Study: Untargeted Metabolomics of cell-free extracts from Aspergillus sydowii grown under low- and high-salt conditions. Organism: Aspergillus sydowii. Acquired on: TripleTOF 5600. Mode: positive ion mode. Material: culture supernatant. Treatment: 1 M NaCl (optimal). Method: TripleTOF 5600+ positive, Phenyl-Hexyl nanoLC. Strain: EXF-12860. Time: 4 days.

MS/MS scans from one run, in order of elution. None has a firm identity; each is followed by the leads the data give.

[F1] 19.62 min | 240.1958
81.0732	3
95.0829	17
99.0776	5
105.0712	4
107.0857	8	C8H11+
111.0784	9
115.0906	4
119.0857	4
121.0952	3
126.9693	18
131.0825	17
133.1091	4
139.1483	5	C10H19+
145.0999	18	C11H13+ loss of C3H13NO2
147.1168	6	C11H15+ loss of C3H11NO2
149.1019	3
156.0831	3
159.1151	10
161.1335	13	C12H17+ loss of C2H9NO2
177.1678	3
184.0659	5
187.1480	100	C14H19+ loss of 2 H2O + NH3
194.0473	2
194.1146	6
198.0619	5
198.9552	5
202.0559	4
205.1563	24
205.1638	9
211.0962	2
220.0832	4
220.1319	8
222.1563	9
222.2012	2
223.1736	10
240.1998	25
Assignment: The ion is C14H26NO2+. This scan alone may not settle the call.

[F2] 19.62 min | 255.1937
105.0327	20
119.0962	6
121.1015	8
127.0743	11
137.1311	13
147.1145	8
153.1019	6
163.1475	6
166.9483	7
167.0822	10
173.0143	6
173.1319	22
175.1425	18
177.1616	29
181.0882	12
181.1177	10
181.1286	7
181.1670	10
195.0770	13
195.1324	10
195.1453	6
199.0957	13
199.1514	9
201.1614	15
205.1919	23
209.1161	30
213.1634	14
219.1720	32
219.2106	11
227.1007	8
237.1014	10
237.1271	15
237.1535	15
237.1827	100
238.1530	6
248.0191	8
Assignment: Tentative composition C15H27O3+. This scan alone may not settle the call.

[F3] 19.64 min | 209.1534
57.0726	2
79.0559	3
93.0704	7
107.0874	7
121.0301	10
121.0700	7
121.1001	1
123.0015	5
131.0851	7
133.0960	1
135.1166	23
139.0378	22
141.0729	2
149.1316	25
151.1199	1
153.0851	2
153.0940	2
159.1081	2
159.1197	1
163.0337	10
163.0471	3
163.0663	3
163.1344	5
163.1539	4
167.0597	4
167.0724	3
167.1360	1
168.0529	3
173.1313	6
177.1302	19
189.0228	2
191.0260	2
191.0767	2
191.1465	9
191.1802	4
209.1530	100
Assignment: Tentative composition C13H21O2+.
